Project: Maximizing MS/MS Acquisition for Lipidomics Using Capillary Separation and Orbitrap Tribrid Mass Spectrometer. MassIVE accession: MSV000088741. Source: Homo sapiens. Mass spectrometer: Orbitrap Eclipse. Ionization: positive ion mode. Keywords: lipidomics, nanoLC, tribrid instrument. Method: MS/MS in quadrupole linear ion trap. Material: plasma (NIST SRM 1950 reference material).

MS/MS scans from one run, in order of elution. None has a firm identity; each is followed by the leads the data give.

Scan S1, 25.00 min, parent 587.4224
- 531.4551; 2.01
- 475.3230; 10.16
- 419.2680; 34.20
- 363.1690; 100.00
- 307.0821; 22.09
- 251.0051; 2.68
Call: Composition C36H60O4P+; not identified further. A better scan would help confirm this.

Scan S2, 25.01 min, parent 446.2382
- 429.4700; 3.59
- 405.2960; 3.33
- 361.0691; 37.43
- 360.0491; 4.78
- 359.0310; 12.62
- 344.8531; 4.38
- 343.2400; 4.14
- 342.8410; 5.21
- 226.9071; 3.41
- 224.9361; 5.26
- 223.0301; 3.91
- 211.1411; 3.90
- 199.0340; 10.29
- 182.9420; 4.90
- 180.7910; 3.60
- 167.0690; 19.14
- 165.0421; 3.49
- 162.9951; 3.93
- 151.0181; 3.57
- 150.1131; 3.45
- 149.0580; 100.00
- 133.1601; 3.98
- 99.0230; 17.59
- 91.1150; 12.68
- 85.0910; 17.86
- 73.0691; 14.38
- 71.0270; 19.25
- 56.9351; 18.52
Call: Best ion formula, uncertain: C21H36NO9+. Much of the strong signal is not assigned to this ion.

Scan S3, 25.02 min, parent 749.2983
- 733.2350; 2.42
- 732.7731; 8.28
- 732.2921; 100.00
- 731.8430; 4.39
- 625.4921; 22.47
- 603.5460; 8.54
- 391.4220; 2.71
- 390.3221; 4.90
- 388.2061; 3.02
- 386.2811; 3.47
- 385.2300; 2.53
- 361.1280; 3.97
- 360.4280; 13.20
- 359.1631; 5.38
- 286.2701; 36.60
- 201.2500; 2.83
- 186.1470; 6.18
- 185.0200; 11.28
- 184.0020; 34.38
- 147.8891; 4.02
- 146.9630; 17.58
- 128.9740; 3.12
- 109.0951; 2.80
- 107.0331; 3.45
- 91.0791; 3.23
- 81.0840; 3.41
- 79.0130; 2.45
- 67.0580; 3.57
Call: Best ion formula, uncertain: C35H50NaO16+.

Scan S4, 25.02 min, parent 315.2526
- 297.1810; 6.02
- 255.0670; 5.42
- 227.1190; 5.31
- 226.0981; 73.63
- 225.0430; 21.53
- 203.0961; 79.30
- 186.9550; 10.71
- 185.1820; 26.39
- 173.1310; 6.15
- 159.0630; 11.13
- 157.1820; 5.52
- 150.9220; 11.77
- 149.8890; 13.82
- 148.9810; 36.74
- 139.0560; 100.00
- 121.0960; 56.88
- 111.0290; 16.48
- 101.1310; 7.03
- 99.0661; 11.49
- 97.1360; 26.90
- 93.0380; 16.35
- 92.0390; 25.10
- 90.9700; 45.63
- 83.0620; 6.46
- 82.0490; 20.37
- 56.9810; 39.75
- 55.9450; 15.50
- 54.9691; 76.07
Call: Best ion formula, uncertain: C18H35O4+. A better scan would help confirm this. Much of the strong signal is not assigned to this ion.

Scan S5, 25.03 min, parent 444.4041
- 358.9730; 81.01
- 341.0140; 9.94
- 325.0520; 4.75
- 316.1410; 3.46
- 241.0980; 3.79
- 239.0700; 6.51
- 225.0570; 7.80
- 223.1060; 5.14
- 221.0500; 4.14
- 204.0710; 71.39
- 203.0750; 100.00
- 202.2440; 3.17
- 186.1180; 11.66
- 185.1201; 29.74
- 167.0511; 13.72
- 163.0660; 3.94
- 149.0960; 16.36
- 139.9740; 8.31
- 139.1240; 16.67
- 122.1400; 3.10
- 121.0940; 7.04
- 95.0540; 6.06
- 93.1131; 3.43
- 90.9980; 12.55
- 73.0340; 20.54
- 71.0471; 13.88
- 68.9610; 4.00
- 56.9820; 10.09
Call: Best ion formula, uncertain: C26H54NO4+. Much of the strong signal is not assigned to this ion.

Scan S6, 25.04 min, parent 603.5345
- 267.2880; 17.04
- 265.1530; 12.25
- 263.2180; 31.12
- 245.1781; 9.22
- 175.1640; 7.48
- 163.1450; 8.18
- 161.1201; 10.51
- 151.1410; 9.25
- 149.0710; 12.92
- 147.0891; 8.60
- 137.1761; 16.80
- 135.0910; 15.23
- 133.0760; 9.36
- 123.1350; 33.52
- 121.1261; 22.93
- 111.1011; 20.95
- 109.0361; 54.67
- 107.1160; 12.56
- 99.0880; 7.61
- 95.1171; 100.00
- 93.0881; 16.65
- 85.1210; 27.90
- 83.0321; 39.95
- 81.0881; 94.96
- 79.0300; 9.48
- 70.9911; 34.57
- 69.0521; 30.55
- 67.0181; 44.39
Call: Composition C39H71O4+; not identified further. A better scan would help confirm this.

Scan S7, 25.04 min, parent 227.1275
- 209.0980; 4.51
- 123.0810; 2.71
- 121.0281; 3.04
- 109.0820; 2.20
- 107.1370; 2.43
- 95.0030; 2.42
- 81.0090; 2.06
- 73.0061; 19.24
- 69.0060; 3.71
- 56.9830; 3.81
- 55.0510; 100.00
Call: Composition C12H19O4+; not identified further. A better scan would help confirm this. Much of the strong signal is not assigned to this ion.

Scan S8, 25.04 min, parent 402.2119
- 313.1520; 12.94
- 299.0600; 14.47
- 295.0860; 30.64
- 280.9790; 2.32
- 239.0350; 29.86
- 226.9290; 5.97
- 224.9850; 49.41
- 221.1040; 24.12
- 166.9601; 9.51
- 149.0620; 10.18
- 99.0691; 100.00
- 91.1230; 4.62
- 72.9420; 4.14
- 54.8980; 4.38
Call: Best ion formula, uncertain: C19H32NO8+. A better scan would help confirm this.

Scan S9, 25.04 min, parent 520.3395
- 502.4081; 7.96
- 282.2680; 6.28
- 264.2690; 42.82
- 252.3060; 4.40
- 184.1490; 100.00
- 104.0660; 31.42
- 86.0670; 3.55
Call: Composition C26H51NO7P+; not identified further. A better scan would help confirm this. Much of the strong signal is not assigned to this ion.

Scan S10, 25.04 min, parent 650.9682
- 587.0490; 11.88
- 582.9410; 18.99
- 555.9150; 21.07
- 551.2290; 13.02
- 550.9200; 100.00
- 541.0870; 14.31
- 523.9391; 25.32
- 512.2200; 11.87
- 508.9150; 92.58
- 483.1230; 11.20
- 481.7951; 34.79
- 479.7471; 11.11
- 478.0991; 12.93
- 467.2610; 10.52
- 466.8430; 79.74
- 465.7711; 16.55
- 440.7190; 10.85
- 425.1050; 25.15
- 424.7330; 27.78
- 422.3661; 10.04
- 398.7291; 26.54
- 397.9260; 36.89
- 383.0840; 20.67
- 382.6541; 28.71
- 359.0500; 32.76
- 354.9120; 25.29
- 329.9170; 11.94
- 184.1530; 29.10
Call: Reads as inorganic or metal-containing ion. (p = 0.65)

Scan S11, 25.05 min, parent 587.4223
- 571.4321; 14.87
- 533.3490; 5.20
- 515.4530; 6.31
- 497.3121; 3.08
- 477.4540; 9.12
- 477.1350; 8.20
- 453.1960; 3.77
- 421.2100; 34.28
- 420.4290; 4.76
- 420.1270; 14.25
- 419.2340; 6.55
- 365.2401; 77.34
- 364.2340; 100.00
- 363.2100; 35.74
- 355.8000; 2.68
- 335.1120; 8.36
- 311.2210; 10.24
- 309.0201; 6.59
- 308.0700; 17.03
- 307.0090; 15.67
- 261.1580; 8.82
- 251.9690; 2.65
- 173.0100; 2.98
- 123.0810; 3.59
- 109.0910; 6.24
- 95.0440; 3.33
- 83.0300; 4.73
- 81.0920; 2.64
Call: Composition C36H60O4P+; not identified further. A better scan would help confirm this. Much of the strong signal is not assigned to this ion.

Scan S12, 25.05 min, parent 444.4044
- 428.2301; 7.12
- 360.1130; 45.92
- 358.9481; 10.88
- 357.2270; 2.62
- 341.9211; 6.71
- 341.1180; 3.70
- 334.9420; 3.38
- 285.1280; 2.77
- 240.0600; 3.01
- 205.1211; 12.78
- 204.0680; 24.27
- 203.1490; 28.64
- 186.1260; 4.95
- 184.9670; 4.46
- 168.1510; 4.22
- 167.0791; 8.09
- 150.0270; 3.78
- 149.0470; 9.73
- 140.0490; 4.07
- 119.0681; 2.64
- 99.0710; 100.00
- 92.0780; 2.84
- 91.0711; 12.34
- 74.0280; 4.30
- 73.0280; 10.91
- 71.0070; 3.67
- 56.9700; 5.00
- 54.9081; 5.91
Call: Best ion formula, uncertain: C26H54NO4+. Much of the strong signal is not assigned to this ion.

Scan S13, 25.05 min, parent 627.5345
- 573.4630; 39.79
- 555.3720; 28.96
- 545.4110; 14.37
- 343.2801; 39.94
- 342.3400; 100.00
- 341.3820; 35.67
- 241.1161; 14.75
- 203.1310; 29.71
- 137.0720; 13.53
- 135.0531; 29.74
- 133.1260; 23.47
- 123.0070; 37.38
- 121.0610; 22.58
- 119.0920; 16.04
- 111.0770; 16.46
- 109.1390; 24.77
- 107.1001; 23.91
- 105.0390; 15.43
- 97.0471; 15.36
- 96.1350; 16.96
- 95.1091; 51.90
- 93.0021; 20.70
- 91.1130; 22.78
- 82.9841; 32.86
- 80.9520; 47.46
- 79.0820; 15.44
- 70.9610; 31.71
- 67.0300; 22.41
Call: Composition C41H71O4+; not identified further. A better scan would help confirm this. Much of the strong signal is not assigned to this ion.

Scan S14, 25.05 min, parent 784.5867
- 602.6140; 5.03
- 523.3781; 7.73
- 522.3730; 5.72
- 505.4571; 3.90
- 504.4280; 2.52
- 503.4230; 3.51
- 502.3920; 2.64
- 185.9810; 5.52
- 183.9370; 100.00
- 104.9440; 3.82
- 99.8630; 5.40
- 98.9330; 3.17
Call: Best ion formula, uncertain: C44H83NO8P+. A better scan would help confirm this. Much of the strong signal is not assigned to this ion.

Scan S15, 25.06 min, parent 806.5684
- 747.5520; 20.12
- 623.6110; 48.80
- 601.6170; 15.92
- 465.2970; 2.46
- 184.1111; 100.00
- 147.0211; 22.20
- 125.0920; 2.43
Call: Best ion formula, uncertain: C46H81NO8P+. (p = 0.69).
Peak formulas, by exact mass: 747.5520: C44H78NO6P+•; 623.6110: C44H79O+; 184.1111: C13H14N+; 147.0211: C5H8O3P+

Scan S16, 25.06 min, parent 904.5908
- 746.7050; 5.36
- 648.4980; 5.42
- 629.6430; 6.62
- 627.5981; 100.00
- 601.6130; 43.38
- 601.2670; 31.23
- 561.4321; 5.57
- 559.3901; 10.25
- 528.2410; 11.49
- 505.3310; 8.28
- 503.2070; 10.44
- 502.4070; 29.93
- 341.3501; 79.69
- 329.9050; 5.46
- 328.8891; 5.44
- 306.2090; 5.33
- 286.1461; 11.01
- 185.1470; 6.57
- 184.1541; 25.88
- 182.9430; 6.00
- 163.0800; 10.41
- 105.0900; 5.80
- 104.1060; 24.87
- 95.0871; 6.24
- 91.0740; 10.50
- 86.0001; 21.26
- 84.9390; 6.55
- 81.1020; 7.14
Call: Best ion formula, uncertain: C47H87NO13P+. (p = 0.74).
Peak formulas, by exact mass: 502.4070: C28H56NO6+; 105.0900: C5H13O2+

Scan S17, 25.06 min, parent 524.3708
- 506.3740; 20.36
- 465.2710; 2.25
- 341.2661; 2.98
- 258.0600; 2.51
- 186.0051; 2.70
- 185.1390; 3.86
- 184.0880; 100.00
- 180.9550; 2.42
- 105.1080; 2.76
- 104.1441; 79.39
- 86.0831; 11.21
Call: Composition C26H55NO7P+; not identified further.

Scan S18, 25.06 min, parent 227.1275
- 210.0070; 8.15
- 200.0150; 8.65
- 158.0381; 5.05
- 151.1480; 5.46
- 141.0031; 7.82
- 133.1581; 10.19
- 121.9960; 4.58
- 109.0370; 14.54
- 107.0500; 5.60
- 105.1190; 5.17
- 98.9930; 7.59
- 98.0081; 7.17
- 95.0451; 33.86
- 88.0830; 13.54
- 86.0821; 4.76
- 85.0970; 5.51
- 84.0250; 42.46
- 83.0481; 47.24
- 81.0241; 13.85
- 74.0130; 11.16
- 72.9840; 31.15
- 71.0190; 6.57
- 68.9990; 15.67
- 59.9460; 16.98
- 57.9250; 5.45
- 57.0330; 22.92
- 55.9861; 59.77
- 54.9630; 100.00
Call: Composition C12H19O4+; not identified further. A better scan would help confirm this. Much of the strong signal is not assigned to this ion.

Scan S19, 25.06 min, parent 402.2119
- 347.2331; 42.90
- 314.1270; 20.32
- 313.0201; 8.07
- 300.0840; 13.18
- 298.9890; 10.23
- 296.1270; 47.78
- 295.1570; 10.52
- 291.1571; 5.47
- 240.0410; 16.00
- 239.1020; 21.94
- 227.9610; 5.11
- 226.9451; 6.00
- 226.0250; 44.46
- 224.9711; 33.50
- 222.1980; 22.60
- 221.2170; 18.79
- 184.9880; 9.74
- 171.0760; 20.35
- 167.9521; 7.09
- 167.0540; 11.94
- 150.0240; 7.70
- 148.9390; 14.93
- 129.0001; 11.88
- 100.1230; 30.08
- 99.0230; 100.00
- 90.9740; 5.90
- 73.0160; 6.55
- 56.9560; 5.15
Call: Best ion formula, uncertain: C19H32NO8+. Much of the strong signal is not assigned to this ion.
